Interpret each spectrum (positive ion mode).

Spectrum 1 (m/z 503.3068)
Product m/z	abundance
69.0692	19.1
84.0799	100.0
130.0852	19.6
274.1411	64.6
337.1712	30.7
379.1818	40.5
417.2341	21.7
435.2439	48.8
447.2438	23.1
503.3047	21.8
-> Tentative composition C28H43N2O6+. (p = 0.81). Elutes at 6.6 min.
Peaks: 69.0692: C5H9+; 84.0799: C5H10N+; 130.0852: C6H12NO2+; 379.1818: C19H27N2O6+; 417.2341: C23H33N2O5+ (loss of C5H10O); 435.2439: C23H35N2O6+ (loss of C5H8); 447.2438: C24H35N2O6+ (loss of C4H8)

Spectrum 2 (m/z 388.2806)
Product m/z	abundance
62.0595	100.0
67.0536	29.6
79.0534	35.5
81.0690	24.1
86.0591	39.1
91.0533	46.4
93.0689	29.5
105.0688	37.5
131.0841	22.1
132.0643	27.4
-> A weak lead: NAE 22:6;O, C24H37NO3, [M+H]+. (p = 0.56). Elutes at 6.6 min.
Peaks: 62.0595: C2H8NO+; 67.0536: C5H7+; 79.0534: C6H7+; 81.0690: C6H9+; 86.0591: C4H8NO+; 91.0533: C7H7+; 93.0689: C7H9+; 105.0688: C8H9+; 131.0841: C10H11+; 132.0643: C5H10NO3+

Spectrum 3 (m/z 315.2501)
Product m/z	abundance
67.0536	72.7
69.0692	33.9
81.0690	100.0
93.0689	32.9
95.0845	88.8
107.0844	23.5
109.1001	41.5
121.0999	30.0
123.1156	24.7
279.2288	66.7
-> Tentative composition C18H35O4+. This scan alone may not settle the call. (p = 0.85). Elutes at 6.6 min.
Peaks: 67.0536: C5H7+; 69.0692: C5H9+; 81.0690: C6H9+; 93.0689: C7H9+; 95.0845: C7H11+; 107.0844: C8H11+; 109.1001: C8H13+; 121.0999: C9H13+; 123.1156: C9H15+; 279.2288: C18H31O2+ (loss of 2 H2O)

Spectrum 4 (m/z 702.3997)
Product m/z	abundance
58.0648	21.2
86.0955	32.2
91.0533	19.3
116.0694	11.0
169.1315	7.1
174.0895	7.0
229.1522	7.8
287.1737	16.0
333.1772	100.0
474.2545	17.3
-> Tentative composition C36H56N5O9+. This scan alone may not settle the call. (p = 0.73). Elutes at 6.6 min.
Peaks: 58.0648: C3H8N+; 86.0955: C5H12N+; 91.0533: C7H7+; 116.0694: C5H10NO2+; 229.1522: C11H21N2O3+

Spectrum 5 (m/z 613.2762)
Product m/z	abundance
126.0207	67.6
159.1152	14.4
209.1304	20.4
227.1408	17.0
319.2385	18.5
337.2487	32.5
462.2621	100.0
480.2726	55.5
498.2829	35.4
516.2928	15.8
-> [M+NH4]+ of C26H45NO10S2; a weak lead is 3-Sulfocholyltaurine, CC(CCC(=O)NCCS(=O)(=O)O)C1CCC2C3C(O)CC4CC(OS(=O)(=O)O)CCC4(C)C3CC(O)C12C or something close to it. (p = 0.52). Elutes at 6.6 min.
Ranked candidates for C26H45NO10S2 [M+NH4]+: 3-Sulfocholyltaurine, CC(CCC(=O)NCCS(=O)(=O)O)C1CCC2C3C(O)CC4CC(OS(=O)(=O)O)CCC4(C)C3CC(O)C12C: 0.26; CC(CCC(=O)NCCS(=O)(=O)O)C1CCC2C3C(OS(=O)(=O)O)CC4CC(O)CCC4(C)C3CC(O)C12C: 0.16; other: 0.58
Peaks: 126.0207: C2H8NO3S+; 159.1152: C12H15+

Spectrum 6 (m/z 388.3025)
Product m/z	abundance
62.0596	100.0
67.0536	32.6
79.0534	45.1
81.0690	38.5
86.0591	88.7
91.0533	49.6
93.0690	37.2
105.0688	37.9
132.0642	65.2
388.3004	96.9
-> Formula candidates: C21H42NO5+ (100% of fragment height). If right, neutral C21H41NO5, [M+H]+. Assuming C21H42NO5+: fragments: 132.0642 C5H10NO3+, 105.0688 C8H9+, 93.0690 C7H9+, 91.0533 C7H7+, 86.0591 C4H8NO+, 81.0690 C6H9+, 79.0534 C6H7+, 67.0536 C5H7+, 62.0596 C2H8NO+. Elutes at 6.6 min.

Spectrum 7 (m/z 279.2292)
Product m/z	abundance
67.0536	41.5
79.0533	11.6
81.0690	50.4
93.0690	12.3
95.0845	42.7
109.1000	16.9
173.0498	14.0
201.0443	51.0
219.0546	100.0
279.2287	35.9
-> Ion formula C18H31O2+; adduct and structure open. (p = 1.00). Elutes at 6.6 min.
Peaks: 67.0536: C5H7+; 79.0533: C6H7+; 81.0690: C6H9+; 93.0690: C7H9+; 95.0845: C7H11+; 109.1000: C8H13+; 279.2287: C18H31O2+ precursor

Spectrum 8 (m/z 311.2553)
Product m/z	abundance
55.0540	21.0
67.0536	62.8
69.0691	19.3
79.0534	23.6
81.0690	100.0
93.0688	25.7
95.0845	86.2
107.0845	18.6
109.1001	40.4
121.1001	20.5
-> Ion formula C19H35O3+; adduct and structure open. This scan alone may not settle the call. (p = 0.92). Elutes at 6.6 min.
Peaks: 55.0540: C4H7+; 67.0536: C5H7+; 69.0691: C5H9+; 79.0534: C6H7+; 81.0690: C6H9+; 93.0688: C7H9+; 95.0845: C7H11+; 107.0845: C8H11+; 109.1001: C8H13+; 121.1001: C9H13+

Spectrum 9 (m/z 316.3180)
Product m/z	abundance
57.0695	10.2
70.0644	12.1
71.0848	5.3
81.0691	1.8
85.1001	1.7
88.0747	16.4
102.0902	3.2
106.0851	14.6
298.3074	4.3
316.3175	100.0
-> Tentative composition C19H42NO2+. This scan alone may not settle the call. (p = 0.77). Elutes at 6.6 min.
Ranked candidates for C19H41NO2 [M+H]+: 2-[2-hydroxyethyl(pentadecyl)amino]ethanol, CCCCCCCCCCCCCCCN(CCO)CCO: 0.33; other: 0.67
Peaks: 57.0695: C4H9+; 70.0644: C4H8N+; 71.0848: C5H11+; 81.0691: C6H9+; 85.1001: C6H13+; 88.0747: C4H10NO+; 102.0902: C5H12NO+; 106.0851: C4H12NO2+; 298.3074: C19H40NO+ (loss of H2O); 316.3175: C19H42NO2+ precursor

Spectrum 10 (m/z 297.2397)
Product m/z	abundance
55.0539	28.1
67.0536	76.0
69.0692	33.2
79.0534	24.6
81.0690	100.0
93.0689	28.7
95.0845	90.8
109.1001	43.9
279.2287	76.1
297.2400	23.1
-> Ion formula C18H33O3+; adduct and structure open. This scan alone may not settle the call. (p = 0.91). Elutes at 6.7 min.
Peaks: 55.0539: C4H7+; 67.0536: C5H7+; 69.0692: C5H9+; 79.0534: C6H7+; 81.0690: C6H9+; 93.0689: C7H9+; 95.0845: C7H11+; 109.1001: C8H13+; 279.2287: C18H31O2+ (loss of H2O); 297.2400: C18H33O3+ precursor

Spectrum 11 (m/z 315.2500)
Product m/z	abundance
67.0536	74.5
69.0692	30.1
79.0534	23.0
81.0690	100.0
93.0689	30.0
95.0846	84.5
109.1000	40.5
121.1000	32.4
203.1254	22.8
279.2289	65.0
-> Tentative composition C18H35O4+. This scan alone may not settle the call. (p = 0.72). Elutes at 6.7 min.
Peaks: 67.0536: C5H7+; 69.0692: C5H9+; 79.0534: C6H7+; 81.0690: C6H9+; 93.0689: C7H9+; 95.0846: C7H11+; 109.1000: C8H13+; 121.1000: C9H13+; 203.1254: C10H19O4+; 279.2289: C18H31O2+ (loss of 2 H2O)

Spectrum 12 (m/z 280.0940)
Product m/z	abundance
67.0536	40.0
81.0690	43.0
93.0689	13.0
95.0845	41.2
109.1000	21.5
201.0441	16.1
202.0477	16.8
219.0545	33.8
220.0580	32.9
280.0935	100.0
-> Formula candidates: C12H14N3O5+ (84% of fragment height). Mass differences fit C6H6 to 202.0477. Elutes at 6.7 min.

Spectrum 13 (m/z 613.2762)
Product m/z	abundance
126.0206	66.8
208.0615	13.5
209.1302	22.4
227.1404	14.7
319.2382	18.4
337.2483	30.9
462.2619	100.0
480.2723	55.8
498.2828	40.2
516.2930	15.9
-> [M+NH4]+ of C26H45NO10S2; a weak lead is 3-Sulfocholyltaurine, CC(CCC(=O)NCCS(=O)(=O)O)C1CCC2C3C(O)CC4CC(OS(=O)(=O)O)CCC4(C)C3CC(O)C12C or something close to it. Class: Steroids and steroid derivatives. (p = 0.52). Elutes at 6.7 min.
Ranked candidates for C26H45NO10S2 [M+NH4]+: 3-Sulfocholyltaurine, CC(CCC(=O)NCCS(=O)(=O)O)C1CCC2C3C(O)CC4CC(OS(=O)(=O)O)CCC4(C)C3CC(O)C12C: 0.26; CC(CCC(=O)NCCS(=O)(=O)O)C1CCC2C3C(OS(=O)(=O)O)CC4CC(O)CCC4(C)C3CC(O)C12C: 0.16; other: 0.58
Peaks: 126.0206: C2H8NO3S+

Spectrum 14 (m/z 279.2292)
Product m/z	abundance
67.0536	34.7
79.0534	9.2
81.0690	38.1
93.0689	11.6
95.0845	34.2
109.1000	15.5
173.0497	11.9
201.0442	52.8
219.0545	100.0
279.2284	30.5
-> Ion formula C18H31O2+; adduct and structure open. Elutes at 6.7 min.

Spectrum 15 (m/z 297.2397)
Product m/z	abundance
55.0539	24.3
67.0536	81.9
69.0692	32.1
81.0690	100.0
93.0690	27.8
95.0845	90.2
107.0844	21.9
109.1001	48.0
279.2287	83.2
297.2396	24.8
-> Tentative composition C18H33O3+. This scan alone may not settle the call. (p = 0.90). Elutes at 6.7 min.
Peaks: 55.0539: C4H7+; 67.0536: C5H7+; 69.0692: C5H9+; 81.0690: C6H9+; 93.0690: C7H9+; 95.0845: C7H11+; 107.0844: C8H11+; 109.1001: C8H13+; 279.2287: C18H31O2+ (loss of H2O); 297.2396: C18H33O3+ precursor

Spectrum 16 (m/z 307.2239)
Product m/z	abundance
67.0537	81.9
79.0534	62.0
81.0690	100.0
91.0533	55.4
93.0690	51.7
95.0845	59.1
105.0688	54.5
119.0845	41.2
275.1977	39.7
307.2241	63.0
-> Ion formula C19H31O3+; adduct and structure open. This scan alone may not settle the call. (p = 0.98). Elutes at 6.7 min.
Peaks: 67.0537: C5H7+; 79.0534: C6H7+; 81.0690: C6H9+; 91.0533: C7H7+; 93.0690: C7H9+; 95.0845: C7H11+; 105.0688: C8H9+; 119.0845: C9H11+; 275.1977: C18H27O2+ (loss of CH4O); 307.2241: C19H31O3+ precursor

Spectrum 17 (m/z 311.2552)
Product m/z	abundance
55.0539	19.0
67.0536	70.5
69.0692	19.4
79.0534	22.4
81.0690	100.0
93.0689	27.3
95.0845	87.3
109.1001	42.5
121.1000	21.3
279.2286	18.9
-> Ion formula C19H35O3+; adduct and structure open. This scan alone may not settle the call. (p = 0.97). Elutes at 6.7 min.
Peaks: 55.0539: C4H7+; 67.0536: C5H7+; 69.0692: C5H9+; 79.0534: C6H7+; 81.0690: C6H9+; 93.0689: C7H9+; 95.0845: C7H11+; 109.1001: C8H13+; 121.1000: C9H13+; 279.2286: C18H31O2+ (loss of CH4O)

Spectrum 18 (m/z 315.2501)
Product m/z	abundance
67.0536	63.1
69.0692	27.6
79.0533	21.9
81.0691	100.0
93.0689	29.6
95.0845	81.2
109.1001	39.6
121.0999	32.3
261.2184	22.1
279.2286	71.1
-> Tentative composition C18H35O4+. This scan alone may not settle the call. (p = 0.86). Elutes at 6.7 min.
Peaks: 67.0536: C5H7+; 69.0692: C5H9+; 79.0533: C6H7+; 81.0691: C6H9+; 93.0689: C7H9+; 95.0845: C7H11+; 109.1001: C8H13+; 121.0999: C9H13+; 261.2184: C18H29O+ (loss of 3 H2O); 279.2286: C18H31O2+ (loss of 2 H2O)

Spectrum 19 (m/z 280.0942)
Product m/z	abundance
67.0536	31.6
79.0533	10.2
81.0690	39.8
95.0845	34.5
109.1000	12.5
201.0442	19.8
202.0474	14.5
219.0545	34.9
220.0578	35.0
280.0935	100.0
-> Formula candidates: C12H14N3O5+ (88% of fragment height). Mass differences fit C6H6 to 202.0474. Elutes at 6.7 min.

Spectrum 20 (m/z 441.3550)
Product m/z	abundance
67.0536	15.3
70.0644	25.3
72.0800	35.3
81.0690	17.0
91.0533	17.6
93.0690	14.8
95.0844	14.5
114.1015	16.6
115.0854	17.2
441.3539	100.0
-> C27H45N4O+; most likely C27H44N4O as [M+H]+. No structure assigned. This scan alone may not settle the call. (p = 0.85). Elutes at 6.7 min.
Peaks: 67.0536: C5H7+; 70.0644: C4H8N+; 72.0800: C4H10N+; 81.0690: C6H9+; 91.0533: C7H7+; 93.0690: C7H9+; 95.0844: C7H11+; 114.1015: C5H12N3+; 115.0854: C5H11N2O+; 441.3539: C27H45N4O+ precursor

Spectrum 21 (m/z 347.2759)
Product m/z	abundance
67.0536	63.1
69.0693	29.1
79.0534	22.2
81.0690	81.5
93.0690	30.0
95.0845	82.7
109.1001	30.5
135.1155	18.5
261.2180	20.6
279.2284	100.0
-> Tentative composition C19H39O5+. This spectrum alone may not be enough to confirm it. (p = 0.62). Elutes at 6.8 min.
Peaks: 67.0536: C5H7+; 69.0693: C5H9+; 79.0534: C6H7+; 81.0690: C6H9+; 93.0690: C7H9+; 95.0845: C7H11+; 109.1001: C8H13+; 135.1155: C10H15+

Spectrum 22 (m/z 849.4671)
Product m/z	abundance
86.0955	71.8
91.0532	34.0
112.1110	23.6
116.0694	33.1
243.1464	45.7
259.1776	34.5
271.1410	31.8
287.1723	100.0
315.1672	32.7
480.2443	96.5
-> Tentative composition C45H65N6O10+. (p = 0.52). Elutes at 6.8 min.
Peaks: 86.0955: C5H12N+; 91.0532: C7H7+; 112.1110: C7H14N+; 116.0694: C5H10NO2+

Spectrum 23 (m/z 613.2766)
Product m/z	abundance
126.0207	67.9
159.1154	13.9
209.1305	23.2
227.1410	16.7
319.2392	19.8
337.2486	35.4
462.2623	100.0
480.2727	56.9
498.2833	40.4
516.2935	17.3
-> [M+NH4]+ of C26H45NO10S2; a weak lead is 3-Sulfocholyltaurine, CC(CCC(=O)NCCS(=O)(=O)O)C1CCC2C3C(O)CC4CC(OS(=O)(=O)O)CCC4(C)C3CC(O)C12C or something close to it. Class: Steroids and steroid derivatives. (p = 0.52). Elutes at 6.8 min.
Ranked candidates for C26H45NO10S2 [M+NH4]+: 3-Sulfocholyltaurine, CC(CCC(=O)NCCS(=O)(=O)O)C1CCC2C3C(O)CC4CC(OS(=O)(=O)O)CCC4(C)C3CC(O)C12C: 0.26; CC(CCC(=O)NCCS(=O)(=O)O)C1CCC2C3C(OS(=O)(=O)O)CC4CC(O)CCC4(C)C3CC(O)C12C: 0.16; other: 0.58
Peaks: 126.0207: C2H8NO3S+; 159.1154: C12H15+

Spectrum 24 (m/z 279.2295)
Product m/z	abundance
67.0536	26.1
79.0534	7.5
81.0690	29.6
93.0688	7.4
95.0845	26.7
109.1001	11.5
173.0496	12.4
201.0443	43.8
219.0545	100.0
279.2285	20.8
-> Ion formula C18H31O2+; adduct and structure open. Elutes at 6.8 min.

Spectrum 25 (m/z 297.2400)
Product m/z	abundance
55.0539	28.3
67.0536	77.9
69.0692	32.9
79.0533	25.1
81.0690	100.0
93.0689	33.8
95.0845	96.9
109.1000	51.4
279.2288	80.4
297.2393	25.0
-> Tentative composition C18H33O3+. This scan alone may not settle the call. (p = 0.90). Elutes at 6.8 min.
Peaks: 55.0539: C4H7+; 67.0536: C5H7+; 69.0692: C5H9+; 79.0533: C6H7+; 81.0690: C6H9+; 93.0689: C7H9+; 95.0845: C7H11+; 109.1000: C8H13+; 279.2288: C18H31O2+ (loss of H2O); 297.2393: C18H33O3+ precursor

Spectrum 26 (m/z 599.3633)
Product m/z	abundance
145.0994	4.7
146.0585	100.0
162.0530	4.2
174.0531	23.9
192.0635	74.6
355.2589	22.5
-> C34H51N2O7+; most likely C34H47NO7 as [M+NH4]+. No structure assigned. This scan alone may not settle the call. (p = 0.84). Elutes at 6.8 min.
Ranked candidates for C34H47NO7 [M+NH4]+: CC(CCC(=O)O)C1CCC2C3C(O)CC4CC(OC(=O)CC5C(=O)Nc6ccccc65)CCC4(C)C3CC(O)C12C (in silico): 0.12; other: 0.88
Peaks: 145.0994: C11H13+; 146.0585: C9H8NO+; 174.0531: C10H8NO2+

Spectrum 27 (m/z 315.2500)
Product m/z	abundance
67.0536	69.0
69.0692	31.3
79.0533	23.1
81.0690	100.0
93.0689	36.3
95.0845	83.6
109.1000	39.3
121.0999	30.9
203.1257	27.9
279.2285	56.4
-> Tentative composition C18H35O4+. This scan alone may not settle the call. (p = 0.74). Elutes at 6.8 min.
Peaks: 67.0536: C5H7+; 69.0692: C5H9+; 79.0533: C6H7+; 81.0690: C6H9+; 93.0689: C7H9+; 95.0845: C7H11+; 109.1000: C8H13+; 121.0999: C9H13+; 203.1257: C10H19O4+; 279.2285: C18H31O2+ (loss of 2 H2O)

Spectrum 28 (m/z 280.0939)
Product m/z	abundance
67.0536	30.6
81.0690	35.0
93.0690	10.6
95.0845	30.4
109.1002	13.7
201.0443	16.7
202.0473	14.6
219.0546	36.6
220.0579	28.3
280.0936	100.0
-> Formula candidates: C12H14N3O5+ (83% of fragment height). Mass differences fit C6H6 to 202.0473. Elutes at 6.8 min.

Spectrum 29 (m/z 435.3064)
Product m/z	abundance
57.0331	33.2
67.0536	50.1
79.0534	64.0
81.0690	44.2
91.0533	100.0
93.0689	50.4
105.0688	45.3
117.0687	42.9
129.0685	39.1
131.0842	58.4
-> C26H43O5+; most likely C26H42O5 as [M+H]+. No structure assigned. (p = 0.78). Elutes at 6.8 min.
Peaks: 57.0331: C3H5O+; 67.0536: C5H7+; 79.0534: C6H7+; 81.0690: C6H9+; 91.0533: C7H7+; 93.0689: C7H9+; 105.0688: C8H9+; 117.0687: C9H9+; 129.0685: C10H9+; 131.0842: C10H11+

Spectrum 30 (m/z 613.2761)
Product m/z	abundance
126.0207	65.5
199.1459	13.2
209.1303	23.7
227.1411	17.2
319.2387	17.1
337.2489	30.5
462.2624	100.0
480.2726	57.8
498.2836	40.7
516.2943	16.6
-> [M+NH4]+ of C26H45NO10S2; a weak lead is 3-Sulfocholyltaurine, CC(CCC(=O)NCCS(=O)(=O)O)C1CCC2C3C(O)CC4CC(OS(=O)(=O)O)CCC4(C)C3CC(O)C12C or something close to it. Class: Steroids and steroid derivatives. (p = 0.52). Elutes at 6.8 min.
Ranked candidates for C26H45NO10S2 [M+NH4]+: 3-Sulfocholyltaurine, CC(CCC(=O)NCCS(=O)(=O)O)C1CCC2C3C(O)CC4CC(OS(=O)(=O)O)CCC4(C)C3CC(O)C12C: 0.26; CC(CCC(=O)NCCS(=O)(=O)O)C1CCC2C3C(OS(=O)(=O)O)CC4CC(O)CCC4(C)C3CC(O)C12C: 0.16; other: 0.58
Peaks: 126.0207: C2H8NO3S+

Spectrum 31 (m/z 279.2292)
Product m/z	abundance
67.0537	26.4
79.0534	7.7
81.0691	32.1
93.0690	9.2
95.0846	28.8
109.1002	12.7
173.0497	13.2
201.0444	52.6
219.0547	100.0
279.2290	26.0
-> Ion formula C18H31O2+; adduct and structure open. Elutes at 6.8 min.

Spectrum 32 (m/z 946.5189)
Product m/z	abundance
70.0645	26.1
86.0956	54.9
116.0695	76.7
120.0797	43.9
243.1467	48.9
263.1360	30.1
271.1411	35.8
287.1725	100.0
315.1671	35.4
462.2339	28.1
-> Fragments with one fitting formula: 116.0695 C5H10NO2+, 86.0956 C5H12N+, 70.0645 C4H8N+. Elutes at 6.8 min.

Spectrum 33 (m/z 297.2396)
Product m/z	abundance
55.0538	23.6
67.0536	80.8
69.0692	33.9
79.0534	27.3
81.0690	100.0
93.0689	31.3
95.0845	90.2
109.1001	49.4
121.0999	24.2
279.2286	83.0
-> Tentative composition C18H33O3+. This scan alone may not settle the call. (p = 0.85). Elutes at 6.8 min.
Peaks: 55.0538: C4H7+; 67.0536: C5H7+; 69.0692: C5H9+; 79.0534: C6H7+; 81.0690: C6H9+; 93.0689: C7H9+; 95.0845: C7H11+; 109.1001: C8H13+; 121.0999: C9H13+; 279.2286: C18H31O2+ (loss of H2O)

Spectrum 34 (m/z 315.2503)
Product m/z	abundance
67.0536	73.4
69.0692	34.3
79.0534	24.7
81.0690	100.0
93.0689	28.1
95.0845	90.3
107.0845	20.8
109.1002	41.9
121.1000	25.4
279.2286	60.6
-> Tentative composition C18H35O4+. This scan alone may not settle the call. (p = 0.83). Elutes at 6.8 min.
Peaks: 67.0536: C5H7+; 69.0692: C5H9+; 79.0534: C6H7+; 81.0690: C6H9+; 93.0689: C7H9+; 95.0845: C7H11+; 107.0845: C8H11+; 109.1002: C8H13+; 121.1000: C9H13+; 279.2286: C18H31O2+ (loss of 2 H2O)

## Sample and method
Organism or sample type: Mus musculus
Mass spectrometer: Q Exactive
Strain: C57BL/6J
Method: Q Exactive
Material: feces
Project: Hyperglycemic Gut Antibiotic Resilience
Keywords: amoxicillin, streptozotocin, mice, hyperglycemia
